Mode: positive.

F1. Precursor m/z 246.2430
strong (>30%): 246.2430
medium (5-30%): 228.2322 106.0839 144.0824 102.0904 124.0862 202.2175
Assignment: Composition C14H32NO2+; not identified further. A better scan would help confirm this. Elutes at 296 s.

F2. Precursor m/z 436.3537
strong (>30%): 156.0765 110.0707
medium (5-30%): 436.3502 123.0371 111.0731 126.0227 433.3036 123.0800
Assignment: Peaks explained: 156.0765 C6H10N3O2+, 123.0800 C8H11O+, 110.0707 C5H8N3+. Tentatively His-C19:0, CCCCCCCCCCCCCCCCCCC(=O)NC(Cc1ncc[nH]1)C(=O)O or a related isomer (C25H45N3O3, [M+H]+). Confidence 0.69. Elutes at 434 s.
Candidates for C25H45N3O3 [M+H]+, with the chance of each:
  His-C19:0, CCCCCCCCCCCCCCCCCCC(=O)NC(Cc1ncc[nH]1)C(=O)O 0.35
  3-(1H-imidazol-5-yl)-2-(nonadecanoylamino)propanoic acid, CCCCCCCCCCCCCCCCCCC(=O)NC(Cc1cnc[nH]1)C(=O)O (in silico) 0.06
  not listed 0.59

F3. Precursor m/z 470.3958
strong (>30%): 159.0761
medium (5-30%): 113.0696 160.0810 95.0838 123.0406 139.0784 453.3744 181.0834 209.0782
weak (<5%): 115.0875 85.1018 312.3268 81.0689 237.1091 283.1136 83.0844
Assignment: Likely formula C26H51N3O4 ([M+H]+, ion C26H52N3O4+). This ion alone may not settle the call. Confidence 0.83. Elutes at 519 s.

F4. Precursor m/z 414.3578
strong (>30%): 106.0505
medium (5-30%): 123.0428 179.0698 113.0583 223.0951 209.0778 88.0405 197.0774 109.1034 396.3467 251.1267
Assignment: Assigned ions: 396.3467 C24H46NO3+, 106.0505 C3H8NO3+. Composition C24H48NO4+; not identified further. Elutes at 554 s.

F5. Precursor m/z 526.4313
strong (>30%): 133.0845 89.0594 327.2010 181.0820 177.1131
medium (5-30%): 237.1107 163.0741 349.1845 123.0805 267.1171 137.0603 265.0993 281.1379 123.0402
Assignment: Composition C27H60NO8+; not identified further. A better scan would help confirm this. Elutes at 489 s.

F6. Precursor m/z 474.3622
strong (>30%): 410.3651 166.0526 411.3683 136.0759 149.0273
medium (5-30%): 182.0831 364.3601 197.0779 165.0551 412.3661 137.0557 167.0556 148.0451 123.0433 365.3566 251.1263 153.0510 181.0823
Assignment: Best ion formula, uncertain: C26H52NO4S+. This ion alone may not settle the call. Confidence 0.71. Elutes at 547 s.

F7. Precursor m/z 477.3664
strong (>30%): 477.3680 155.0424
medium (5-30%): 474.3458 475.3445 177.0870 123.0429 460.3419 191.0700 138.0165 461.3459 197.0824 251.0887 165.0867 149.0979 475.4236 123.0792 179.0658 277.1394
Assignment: Best ion formula, uncertain: C26H50N2NaO4+. Confidence 0.56. Elutes at 562 s.
Candidates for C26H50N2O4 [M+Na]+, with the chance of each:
  4-amino-2-(docosanoylamino)-4-oxobutanoic acid, CCCCCCCCCCCCCCCCCCCCCC(=O)NC(CC(N)=O)C(=O)O (in silico) 0.12
  not listed 0.88

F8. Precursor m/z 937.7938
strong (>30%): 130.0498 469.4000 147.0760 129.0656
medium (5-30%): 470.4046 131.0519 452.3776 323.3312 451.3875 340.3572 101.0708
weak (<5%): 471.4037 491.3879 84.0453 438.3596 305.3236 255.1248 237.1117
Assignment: Likely formula C27H52N2O4 ([2M+H]+, ion C54H105N4O8+). Class: Carboxylic acids and derivatives. This ion alone may not settle the call. Confidence 0.83. Elutes at 559 s.

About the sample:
Instrument: maXis
Run type: standard
Material: synthetic N-acyl amide mixture from C22:0 fatty acid
Method: LC-MS/MS positive mode, maXis Q-ToF
Title: Synthetic mixtures of acyl amides
Keywords: acyl amides, lipid
